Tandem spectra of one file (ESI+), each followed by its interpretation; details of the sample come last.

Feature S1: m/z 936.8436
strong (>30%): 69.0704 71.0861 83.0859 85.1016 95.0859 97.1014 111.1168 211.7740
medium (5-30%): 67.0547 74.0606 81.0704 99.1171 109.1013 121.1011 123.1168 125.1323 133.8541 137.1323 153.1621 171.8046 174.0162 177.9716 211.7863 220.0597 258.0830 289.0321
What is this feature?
Fragments with one fitting formula: 137.1323 C10H17+, 125.1323 C9H17+, 123.1168 C9H15+, 121.1011 C9H13+, 111.1168 C8H15+, 109.1013 C8H13+, 99.1171 C7H15+, 97.1014 C7H13+, 95.0859 C7H11+, 85.1016 C6H13+, 83.0859 C6H11+, 81.0704 C6H9+, 74.0606 C3H8NO+, 71.0861 C5H11+, 69.0704 C5H9+, 67.0547 C5H7+. The spectrum may be mixed. Elutes at 21.2 min. Collision energy 30.

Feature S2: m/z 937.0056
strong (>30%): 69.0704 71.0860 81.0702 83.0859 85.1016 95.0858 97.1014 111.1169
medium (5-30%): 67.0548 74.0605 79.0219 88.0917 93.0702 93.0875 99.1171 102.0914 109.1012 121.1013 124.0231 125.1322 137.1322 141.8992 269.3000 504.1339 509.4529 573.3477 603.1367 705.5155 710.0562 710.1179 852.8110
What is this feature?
Fragments with one fitting formula: 137.1322 C10H17+, 125.1322 C9H17+, 121.1013 C9H13+, 111.1169 C8H15+, 109.1012 C8H13+, 102.0914 C5H12NO+, 99.1171 C7H15+, 97.1014 C7H13+, 95.0858 C7H11+, 93.0702 C7H9+, 85.1016 C6H13+, 83.0859 C6H11+, 81.0702 C6H9+, 74.0605 C3H8NO+, 71.0860 C5H11+, 69.0704 C5H9+, 67.0548 C5H7+. The spectrum may be mixed. Elutes at 21.2 min. Collision energy 30.

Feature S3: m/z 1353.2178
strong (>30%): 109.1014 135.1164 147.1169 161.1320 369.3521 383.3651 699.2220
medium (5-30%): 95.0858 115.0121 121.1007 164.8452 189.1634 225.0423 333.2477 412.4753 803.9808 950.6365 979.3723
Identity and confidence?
Fragments with one fitting formula: 147.1169 C11H15+, 109.1014 C8H13+, 95.0858 C7H11+. Elutes at 21.2 min. Collision energy 30.

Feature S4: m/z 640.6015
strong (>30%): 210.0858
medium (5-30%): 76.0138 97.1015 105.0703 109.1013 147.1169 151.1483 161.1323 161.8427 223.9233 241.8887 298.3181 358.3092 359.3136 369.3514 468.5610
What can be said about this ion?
Tentative composition C43H78NO2+. Much of the strong signal is not assigned to this ion. Elutes at 21.2 min. Collision energy 30.

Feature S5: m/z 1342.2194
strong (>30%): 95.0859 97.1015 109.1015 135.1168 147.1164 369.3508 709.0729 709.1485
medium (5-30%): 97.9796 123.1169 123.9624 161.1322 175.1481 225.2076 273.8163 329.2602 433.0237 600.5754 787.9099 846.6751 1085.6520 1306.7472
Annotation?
Fragments with one fitting formula: 161.1322 C12H17+, 135.1168 C10H15+, 123.1169 C9H15+, 109.1015 C8H13+, 97.1015 C7H13+, 95.0859 C7H11+. Elutes at 21.2 min. Collision energy 30.

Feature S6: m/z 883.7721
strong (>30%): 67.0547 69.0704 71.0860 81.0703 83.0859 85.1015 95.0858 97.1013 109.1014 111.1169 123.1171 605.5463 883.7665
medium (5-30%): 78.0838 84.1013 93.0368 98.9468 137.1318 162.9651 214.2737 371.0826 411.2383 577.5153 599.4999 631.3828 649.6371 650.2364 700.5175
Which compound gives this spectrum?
Fragments with one fitting formula: 123.1171 C9H15+, 111.1169 C8H15+, 109.1014 C8H13+, 97.1013 C7H13+, 95.0858 C7H11+, 85.1015 C6H13+, 83.0859 C6H11+, 81.0703 C6H9+, 71.0860 C5H11+, 69.0704 C5H9+, 67.0547 C5H7+. Elutes at 21.2 min. Collision energy 30.

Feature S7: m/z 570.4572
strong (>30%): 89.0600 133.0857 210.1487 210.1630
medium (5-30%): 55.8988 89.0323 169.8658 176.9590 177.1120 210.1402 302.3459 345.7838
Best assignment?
Tentative composition C29H64NO9+. Confidence 0.59. Elutes at 21.3 min. Collision energy 30.
Peak formulas, by exact mass: 210.1487 = C12H20NO2+; 210.1402 = C16H18+•; 177.1120 = C8H17O4+; 133.0857 = C6H13O3+; 89.0600 = C4H9O2+

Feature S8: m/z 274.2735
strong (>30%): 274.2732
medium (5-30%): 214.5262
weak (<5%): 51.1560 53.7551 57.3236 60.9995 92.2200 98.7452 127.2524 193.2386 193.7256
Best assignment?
Tentative composition C16H36NO2+. This scan alone may not settle the call. Elutes at 21.2 min. Collision energy 30.

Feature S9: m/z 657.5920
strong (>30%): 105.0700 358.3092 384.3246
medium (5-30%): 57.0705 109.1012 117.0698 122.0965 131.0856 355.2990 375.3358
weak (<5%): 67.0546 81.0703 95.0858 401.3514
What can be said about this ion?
Tentative composition C42H77N2O3+. Elutes at 21.2 min. Collision energy 30.

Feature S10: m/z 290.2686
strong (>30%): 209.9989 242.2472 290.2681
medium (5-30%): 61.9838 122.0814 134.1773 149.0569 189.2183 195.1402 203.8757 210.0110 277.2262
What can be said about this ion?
Tentative composition C16H36NO3+. Elutes at 21.2 min. Collision energy 30.

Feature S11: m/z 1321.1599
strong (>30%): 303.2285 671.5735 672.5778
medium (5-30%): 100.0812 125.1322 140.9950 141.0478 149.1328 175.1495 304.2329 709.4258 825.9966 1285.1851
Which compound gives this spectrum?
Mass differences fit HCl to 1285.1851. Fragments with one fitting formula: 149.1328 C11H17+, 125.1322 C9H17+. Elutes at 21.2 min. Collision energy 30.

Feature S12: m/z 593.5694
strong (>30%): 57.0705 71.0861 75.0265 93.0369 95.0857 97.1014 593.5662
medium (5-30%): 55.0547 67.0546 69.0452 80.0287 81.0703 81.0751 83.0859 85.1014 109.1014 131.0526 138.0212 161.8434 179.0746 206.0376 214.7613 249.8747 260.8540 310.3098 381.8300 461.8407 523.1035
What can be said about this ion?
Ranked ion formulas (unconfirmed): C39H77OS+ (score 0.14, explains 67%). Fragments with one fitting formula: 109.1014 C8H13+, 97.1014 C7H13+, 95.0857 C7H11+, 85.1014 C6H13+, 83.0859 C6H11+, 81.0703 C6H9+, 71.0861 C5H11+, 69.0452 C3H5N2+, 67.0546 C5H7+, 55.0547 C4H7+. Elutes at 21.2 min. Collision energy 30.

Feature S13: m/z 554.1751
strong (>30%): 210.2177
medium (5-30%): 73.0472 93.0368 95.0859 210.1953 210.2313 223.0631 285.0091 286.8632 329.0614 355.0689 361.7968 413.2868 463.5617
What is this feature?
Likely siloxane background ion. Confidence 0.95. Elutes at 21.2 min. Collision energy 30.

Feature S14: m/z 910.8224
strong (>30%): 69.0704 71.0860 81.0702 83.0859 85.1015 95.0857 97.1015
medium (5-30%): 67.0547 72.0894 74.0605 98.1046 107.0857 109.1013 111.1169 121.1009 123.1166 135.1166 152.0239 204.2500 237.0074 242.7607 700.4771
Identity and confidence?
Tentative composition C59H108NO5+. Confidence 0.52. Elutes at 21.2 min. Collision energy 30.
Peak formulas, by exact mass: 135.1166 = C10H15+; 123.1166 = C9H15+; 121.1009 = C9H13+; 111.1169 = C8H15+; 109.1013 = C8H13+; 107.0857 = C8H11+; 97.1015 = C7H13+; 95.0857 = C7H11+; 85.1015 = C6H13+; 83.0859 = C6H11+; 81.0702 = C6H9+; 71.0860 = C5H11+; 69.0704 = C5H9+; 67.0547 = C5H7+

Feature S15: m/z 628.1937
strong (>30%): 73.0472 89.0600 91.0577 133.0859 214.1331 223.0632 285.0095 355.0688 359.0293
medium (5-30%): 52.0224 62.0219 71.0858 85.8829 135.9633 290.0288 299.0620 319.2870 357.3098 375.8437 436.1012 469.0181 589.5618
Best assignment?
Fragments with one fitting formula: 133.0859 C6H13O3+, 89.0600 C4H9O2+, 71.0858 C5H11+. Elutes at 21.2 min. Collision energy 30.

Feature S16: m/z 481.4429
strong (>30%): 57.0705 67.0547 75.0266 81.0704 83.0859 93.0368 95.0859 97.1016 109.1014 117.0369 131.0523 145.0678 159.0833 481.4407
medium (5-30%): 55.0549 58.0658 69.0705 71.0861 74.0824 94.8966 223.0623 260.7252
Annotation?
Fragments with one fitting formula: 109.1014 C8H13+, 97.1016 C7H13+, 95.0859 C7H11+, 83.0859 C6H11+, 81.0704 C6H9+, 67.0547 C5H7+. Elutes at 21.2 min. Collision energy 30.

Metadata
Mass spectrometer: Thermo Q Exactive HF-X Orbitrap
Sample: run type: pooled QC; method: reversed phase C30, polarity switching; chromatography: Reversed phase; Thermo Accucore C30 (150 x 2.1 mm, 2.6 µm); sec fraction: QC Pool; material: Blood (plasma)
Project: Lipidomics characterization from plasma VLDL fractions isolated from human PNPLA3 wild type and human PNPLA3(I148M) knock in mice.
